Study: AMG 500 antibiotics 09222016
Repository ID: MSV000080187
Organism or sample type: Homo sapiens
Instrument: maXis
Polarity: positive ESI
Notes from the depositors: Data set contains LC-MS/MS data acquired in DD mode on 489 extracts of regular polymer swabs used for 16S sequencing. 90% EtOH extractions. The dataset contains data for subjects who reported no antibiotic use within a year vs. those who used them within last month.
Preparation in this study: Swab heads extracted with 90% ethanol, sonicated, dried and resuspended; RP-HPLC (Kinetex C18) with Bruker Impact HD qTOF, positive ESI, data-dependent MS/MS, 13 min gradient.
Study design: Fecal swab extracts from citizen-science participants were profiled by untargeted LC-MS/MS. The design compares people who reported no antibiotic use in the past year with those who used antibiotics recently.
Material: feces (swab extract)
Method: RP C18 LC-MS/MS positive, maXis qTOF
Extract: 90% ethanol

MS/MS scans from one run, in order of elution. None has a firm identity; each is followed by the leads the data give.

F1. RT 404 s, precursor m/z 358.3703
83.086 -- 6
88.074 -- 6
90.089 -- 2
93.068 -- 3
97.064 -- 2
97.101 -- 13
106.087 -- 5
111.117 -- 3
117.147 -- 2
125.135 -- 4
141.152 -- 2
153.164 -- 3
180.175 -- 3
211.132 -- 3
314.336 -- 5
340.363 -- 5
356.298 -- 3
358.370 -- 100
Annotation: Best ion formula, uncertain: C22H48NO2+. This scan alone may not settle the call.

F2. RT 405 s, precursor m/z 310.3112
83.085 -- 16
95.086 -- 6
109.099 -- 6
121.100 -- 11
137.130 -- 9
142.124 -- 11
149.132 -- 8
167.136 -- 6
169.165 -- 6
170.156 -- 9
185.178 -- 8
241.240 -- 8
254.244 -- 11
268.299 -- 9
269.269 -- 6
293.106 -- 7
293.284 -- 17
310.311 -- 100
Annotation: C20H40NO+; most likely C20H39NO as [M+H]+. No structure assigned.

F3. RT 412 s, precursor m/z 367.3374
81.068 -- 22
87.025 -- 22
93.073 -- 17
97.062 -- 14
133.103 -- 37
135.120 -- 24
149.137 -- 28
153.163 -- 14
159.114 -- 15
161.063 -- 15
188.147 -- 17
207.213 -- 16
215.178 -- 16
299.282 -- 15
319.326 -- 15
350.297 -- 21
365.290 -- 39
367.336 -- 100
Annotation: The ion is C27H43+. This scan alone may not settle the call. Some main peaks are unassigned, so the spectrum may be mixed.

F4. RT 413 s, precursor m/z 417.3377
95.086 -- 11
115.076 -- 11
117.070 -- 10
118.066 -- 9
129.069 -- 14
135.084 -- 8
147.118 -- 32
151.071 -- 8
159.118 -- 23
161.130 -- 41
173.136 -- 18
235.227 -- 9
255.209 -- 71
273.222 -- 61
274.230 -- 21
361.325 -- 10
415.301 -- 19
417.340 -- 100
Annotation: Best ion formula, uncertain: C27H45O3+. This scan alone may not settle the call.

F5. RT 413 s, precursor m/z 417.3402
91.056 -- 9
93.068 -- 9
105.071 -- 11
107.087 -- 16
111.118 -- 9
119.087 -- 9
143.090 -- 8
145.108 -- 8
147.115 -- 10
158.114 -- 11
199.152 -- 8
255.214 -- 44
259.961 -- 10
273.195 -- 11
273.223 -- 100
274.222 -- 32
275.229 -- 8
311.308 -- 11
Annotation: By mass alone: 145.108 C5H13N4O+, 119.087 C9H11+, 111.118 C8H15+, 107.087 C8H11+, 105.071 C8H9+. Formula: undetermined. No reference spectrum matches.

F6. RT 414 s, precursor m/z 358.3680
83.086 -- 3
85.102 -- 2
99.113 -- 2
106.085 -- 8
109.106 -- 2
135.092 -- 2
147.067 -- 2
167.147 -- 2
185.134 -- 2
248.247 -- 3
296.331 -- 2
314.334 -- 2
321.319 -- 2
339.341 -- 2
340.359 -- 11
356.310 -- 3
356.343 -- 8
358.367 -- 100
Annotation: The ion is C22H48NO2+.

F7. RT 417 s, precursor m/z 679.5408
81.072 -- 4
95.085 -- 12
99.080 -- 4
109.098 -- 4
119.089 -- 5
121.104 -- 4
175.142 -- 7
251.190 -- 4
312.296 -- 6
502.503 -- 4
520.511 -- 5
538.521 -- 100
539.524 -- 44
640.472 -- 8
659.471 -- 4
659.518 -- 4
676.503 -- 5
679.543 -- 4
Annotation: Best ion formula, uncertain: C36H76N2O7P+.
Peak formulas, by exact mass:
679.543: precursor
538.521: C34H68NO3+ (loss of C2H8NO4P)
520.511: C34H66NO2+ (loss of C2H10NO5P)
99.080: C6H11O+
95.085: C7H11+

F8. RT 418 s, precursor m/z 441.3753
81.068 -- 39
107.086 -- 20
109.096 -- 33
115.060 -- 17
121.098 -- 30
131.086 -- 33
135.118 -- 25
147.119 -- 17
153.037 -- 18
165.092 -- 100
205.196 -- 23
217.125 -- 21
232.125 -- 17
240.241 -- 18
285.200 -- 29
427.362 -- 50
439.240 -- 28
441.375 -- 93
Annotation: Best ion formula, uncertain: C30H49O2+. This scan alone may not settle the call. Some main peaks are unassigned, so the spectrum may be mixed.

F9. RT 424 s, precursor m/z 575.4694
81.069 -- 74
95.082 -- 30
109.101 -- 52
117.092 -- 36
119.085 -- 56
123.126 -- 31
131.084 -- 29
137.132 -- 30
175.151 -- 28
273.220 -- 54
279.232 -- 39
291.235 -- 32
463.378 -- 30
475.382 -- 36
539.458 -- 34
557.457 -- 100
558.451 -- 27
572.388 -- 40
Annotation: Best ion formula, uncertain: C36H63O5+.

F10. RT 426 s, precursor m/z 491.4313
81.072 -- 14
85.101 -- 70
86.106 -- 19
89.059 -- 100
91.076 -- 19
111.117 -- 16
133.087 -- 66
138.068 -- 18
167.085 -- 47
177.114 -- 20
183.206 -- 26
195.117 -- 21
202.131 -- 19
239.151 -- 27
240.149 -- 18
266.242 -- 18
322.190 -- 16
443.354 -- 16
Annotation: C28H59O6+; most likely C28H58O6 as [M+H]+. No structure assigned. Class: Organooxygen compounds.
Possible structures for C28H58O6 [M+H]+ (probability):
2-[2-[2-[2-(2-octadecoxyethoxy)ethoxy]ethoxy]ethoxy]ethanol, CCCCCCCCCCCCCCCCCCOCCOCCOCCOCCOCCO: 39%
CCCCCCCCCCCCCCCCCCOCC(COCCOCCOCCO)OC: 6%
CCCCCCCCCC(CCCCCCC)COCCOCCOCCOCCOCCO: 3%
CCCCCCCCCCCCOCCOCCOCCOCCOCCOCCCCCC: 3%
CCCCCCCCCCOCCOCCOCCOCCOCCOCCCCCCCC: 3%
something else: 46%
Peak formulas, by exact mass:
239.151: C10H23O6+
111.117: C8H15+
91.076: C4H11O2+
85.101: C6H13+

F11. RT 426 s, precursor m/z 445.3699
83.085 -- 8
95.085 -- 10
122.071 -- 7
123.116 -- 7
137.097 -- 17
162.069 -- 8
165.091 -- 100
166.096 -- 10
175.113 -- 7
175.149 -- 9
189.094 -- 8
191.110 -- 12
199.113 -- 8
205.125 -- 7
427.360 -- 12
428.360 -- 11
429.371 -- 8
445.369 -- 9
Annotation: Best ion formula, uncertain: C29H49O3+.
Peak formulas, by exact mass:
445.369: precursor
427.360: C29H47O2+ (loss of H2O)
199.113: C14H15O+
175.149: C13H19+
175.113: C12H15O+
165.091: C10H13O2+
137.097: C9H13O+
123.116: C9H15+
95.085: C7H11+
83.085: C6H11+

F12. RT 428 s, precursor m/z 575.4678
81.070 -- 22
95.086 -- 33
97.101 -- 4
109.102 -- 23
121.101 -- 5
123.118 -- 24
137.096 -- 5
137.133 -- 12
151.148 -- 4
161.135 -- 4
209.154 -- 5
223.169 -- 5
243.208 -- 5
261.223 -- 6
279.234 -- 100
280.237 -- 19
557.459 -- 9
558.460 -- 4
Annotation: Best ion formula, uncertain: C36H63O5+.
Peak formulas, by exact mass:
557.459: C36H61O4+ (loss of H2O)
279.234: C18H31O2+
261.223: C18H29O+
223.169: C14H23O2+
209.154: C13H21O2+
137.133: C10H17+
137.096: C9H13O+
123.118: C9H15+
121.101: C9H13+
109.102: C8H13+
95.086: C7H11+
81.070: C6H9+

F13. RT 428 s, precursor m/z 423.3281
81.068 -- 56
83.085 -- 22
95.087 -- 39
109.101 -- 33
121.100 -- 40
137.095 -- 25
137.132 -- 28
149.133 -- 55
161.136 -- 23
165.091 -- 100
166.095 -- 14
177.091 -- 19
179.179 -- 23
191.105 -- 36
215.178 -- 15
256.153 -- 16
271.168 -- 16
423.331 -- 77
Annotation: By mass alone: 149.133 C11H17+, 95.087 C7H11+, 83.085 C6H11+. Formula: undetermined. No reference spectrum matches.

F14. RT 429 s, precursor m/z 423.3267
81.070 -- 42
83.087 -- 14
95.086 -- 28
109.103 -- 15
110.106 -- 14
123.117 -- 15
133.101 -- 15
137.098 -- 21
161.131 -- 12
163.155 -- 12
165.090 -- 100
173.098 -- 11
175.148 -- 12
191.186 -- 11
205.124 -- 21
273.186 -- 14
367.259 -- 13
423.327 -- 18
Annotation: Best ion formula, uncertain: C29H43O2+.
Peak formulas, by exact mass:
423.327: precursor
273.186: C18H25O2+ (loss of C11H18)
175.148: C13H19+
165.090: C10H13O2+
133.101: C10H13+
123.117: C9H15+
95.086: C7H11+
83.087: C6H11+
81.070: C6H9+

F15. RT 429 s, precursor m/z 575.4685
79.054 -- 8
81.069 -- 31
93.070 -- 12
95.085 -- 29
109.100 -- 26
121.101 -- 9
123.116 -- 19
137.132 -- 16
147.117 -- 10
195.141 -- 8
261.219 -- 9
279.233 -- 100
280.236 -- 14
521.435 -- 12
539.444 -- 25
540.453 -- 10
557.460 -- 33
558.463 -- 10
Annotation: Best ion formula, uncertain: C36H63O5+.
Peak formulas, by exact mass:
557.460: C36H61O4+ (loss of H2O)
539.444: C36H59O3+ (loss of 2 H2O)
521.435: C36H57O2+ (loss of 3 H2O)
279.233: C18H31O2+
147.117: C11H15+
137.132: C10H17+
123.116: C9H15+
121.101: C9H13+
109.100: C8H13+
95.085: C7H11+
93.070: C7H9+
81.069: C6H9+
79.054: C6H7+

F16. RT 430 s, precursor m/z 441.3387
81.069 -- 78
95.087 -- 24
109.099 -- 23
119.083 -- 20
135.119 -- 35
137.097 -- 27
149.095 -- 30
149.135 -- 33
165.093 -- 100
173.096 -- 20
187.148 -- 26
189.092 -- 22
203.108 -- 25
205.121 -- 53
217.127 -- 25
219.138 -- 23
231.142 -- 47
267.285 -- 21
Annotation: The ion is C29H45O3+. This scan alone may not settle the call.

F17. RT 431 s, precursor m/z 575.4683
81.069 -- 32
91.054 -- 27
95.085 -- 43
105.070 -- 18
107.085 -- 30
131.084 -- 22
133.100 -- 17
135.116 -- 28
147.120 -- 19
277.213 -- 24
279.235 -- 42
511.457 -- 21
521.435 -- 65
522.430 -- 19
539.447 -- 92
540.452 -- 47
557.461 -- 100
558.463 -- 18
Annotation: Best ion formula, uncertain: C36H63O5+.
Peak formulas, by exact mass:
557.461: C36H61O4+ (loss of H2O)
539.447: C36H59O3+ (loss of 2 H2O)
521.435: C36H57O2+ (loss of 3 H2O)
135.116: C10H15+
133.100: C10H13+
107.085: C8H11+
105.070: C8H9+
95.085: C7H11+
91.054: C7H7+
81.069: C6H9+

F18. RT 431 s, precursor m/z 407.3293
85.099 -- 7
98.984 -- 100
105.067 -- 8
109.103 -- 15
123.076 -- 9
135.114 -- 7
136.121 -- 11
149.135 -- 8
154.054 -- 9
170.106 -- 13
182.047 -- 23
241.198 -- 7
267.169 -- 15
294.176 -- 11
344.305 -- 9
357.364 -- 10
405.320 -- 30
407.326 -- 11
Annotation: Best ion formula, uncertain: C22H48O4P+.
Possible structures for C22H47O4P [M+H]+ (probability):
docosyl dihydrogen phosphate, CCCCCCCCCCCCCCCCCCCCCCOP(=O)(O)O: 10%
diundecyl hydrogen phosphate, CCCCCCCCCCCOP(=O)(O)OCCCCCCCCCCC: 5%
something else: 85%
Peak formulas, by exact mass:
407.326: precursor
109.103: C8H13+
98.984: H4O4P+

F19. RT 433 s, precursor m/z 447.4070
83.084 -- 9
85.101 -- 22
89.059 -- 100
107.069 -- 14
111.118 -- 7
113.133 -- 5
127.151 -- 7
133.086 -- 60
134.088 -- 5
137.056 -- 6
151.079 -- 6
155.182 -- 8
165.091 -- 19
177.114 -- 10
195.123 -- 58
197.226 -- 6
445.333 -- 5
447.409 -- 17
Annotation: [M+H]+ of C26H54O5; a weak lead is 2-[2-[2-(2-octadecoxyethoxy)ethoxy]ethoxy]ethanol, CCCCCCCCCCCCCCCCCCOCCOCCOCCOCCO or something close to it.
Possible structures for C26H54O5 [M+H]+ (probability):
2-[2-[2-(2-octadecoxyethoxy)ethoxy]ethoxy]ethanol, CCCCCCCCCCCCCCCCCCOCCOCCOCCOCCO: 46%
something else: 54%
Peak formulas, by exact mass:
447.409: precursor
197.226: C14H29+
195.123: C8H19O5+
113.133: C8H17+
111.118: C8H15+
107.069: C4H11O3+
85.101: C6H13+

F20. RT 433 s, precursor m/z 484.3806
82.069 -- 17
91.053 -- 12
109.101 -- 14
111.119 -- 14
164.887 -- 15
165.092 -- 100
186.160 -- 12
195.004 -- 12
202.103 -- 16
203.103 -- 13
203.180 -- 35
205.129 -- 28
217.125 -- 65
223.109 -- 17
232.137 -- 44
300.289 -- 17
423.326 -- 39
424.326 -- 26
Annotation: By mass alone: 109.101 C8H13+. Formula: undetermined. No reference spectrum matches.

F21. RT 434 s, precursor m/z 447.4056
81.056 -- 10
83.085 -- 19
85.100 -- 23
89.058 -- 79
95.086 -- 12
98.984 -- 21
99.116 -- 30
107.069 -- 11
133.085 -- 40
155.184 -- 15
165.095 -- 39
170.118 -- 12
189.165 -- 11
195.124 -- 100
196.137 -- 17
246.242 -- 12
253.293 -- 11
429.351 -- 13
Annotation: The ion is C26H55O5+. This scan alone may not settle the call.

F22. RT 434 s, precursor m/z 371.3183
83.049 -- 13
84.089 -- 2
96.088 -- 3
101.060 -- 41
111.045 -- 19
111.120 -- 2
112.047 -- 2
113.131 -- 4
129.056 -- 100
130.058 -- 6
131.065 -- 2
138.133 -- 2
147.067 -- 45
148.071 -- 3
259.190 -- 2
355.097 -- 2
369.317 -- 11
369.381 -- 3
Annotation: [M+H]+ of C22H42O4; a weak lead is Di(2-ethylhexyl) adipate, CCCCC(CC)COC(=O)CCCCC(=O)OCC(CC)CCCC or something close to it. Class: Fatty Acyls. This scan alone may not settle the call.
Possible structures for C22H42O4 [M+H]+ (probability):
Di(2-ethylhexyl) adipate, CCCCC(CC)COC(=O)CCCCC(=O)OCC(CC)CCCC: 45%
Dioctyl adipate, CCCCCCCCOC(=O)CCCCC(=O)OCCCCCCCC: 6%
dioctan-2-yl hexanedioate, CCCCCCC(C)OC(=O)CCCCC(=O)OC(C)CCCCCC: 3%
something else: 46%
Peak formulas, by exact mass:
129.056: C6H9O3+
111.045: C6H7O2+
101.060: C5H9O2+
83.049: C5H7O+

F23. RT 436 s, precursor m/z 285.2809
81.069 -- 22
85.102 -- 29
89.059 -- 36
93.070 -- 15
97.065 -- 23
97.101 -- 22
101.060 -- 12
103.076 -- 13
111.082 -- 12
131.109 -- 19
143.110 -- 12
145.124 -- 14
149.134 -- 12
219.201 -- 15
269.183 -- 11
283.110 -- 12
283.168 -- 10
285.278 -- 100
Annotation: Best ion formula, uncertain: C18H37O2+. Class: Fatty Acyls.
Peak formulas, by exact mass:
285.278: precursor
149.134: C11H17+ (loss of C7H20O2)
145.124: C8H17O2+ (loss of C10H20)
111.082: C7H11O+ (loss of C11H26O)
103.076: C5H11O2+ (loss of C13H26)
101.060: C5H9O2+ (loss of C13H28)
97.101: C7H13+ (loss of C11H24O2)
97.065: C6H9O+ (loss of C12H28O)
93.070: C7H9+ (loss of C11H28O2)
85.102: C6H13+
81.069: C6H9+

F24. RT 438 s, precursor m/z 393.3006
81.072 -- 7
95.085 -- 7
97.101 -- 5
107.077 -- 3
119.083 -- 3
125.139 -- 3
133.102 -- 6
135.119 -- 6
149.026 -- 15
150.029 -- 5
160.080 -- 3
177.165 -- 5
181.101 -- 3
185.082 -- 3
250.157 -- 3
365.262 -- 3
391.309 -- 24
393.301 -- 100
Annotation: Best ion formula, uncertain: C22H42NaO4+. Another ion of the same compound would help confirm this.

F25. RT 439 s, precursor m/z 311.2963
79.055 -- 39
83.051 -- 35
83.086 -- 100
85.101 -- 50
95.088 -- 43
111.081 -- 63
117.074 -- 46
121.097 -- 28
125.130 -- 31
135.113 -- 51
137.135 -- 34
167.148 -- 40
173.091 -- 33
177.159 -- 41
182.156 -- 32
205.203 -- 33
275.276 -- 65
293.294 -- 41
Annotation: Best ion formula, uncertain: C20H39O2+. Some main peaks are unassigned, so the spectrum may be mixed.
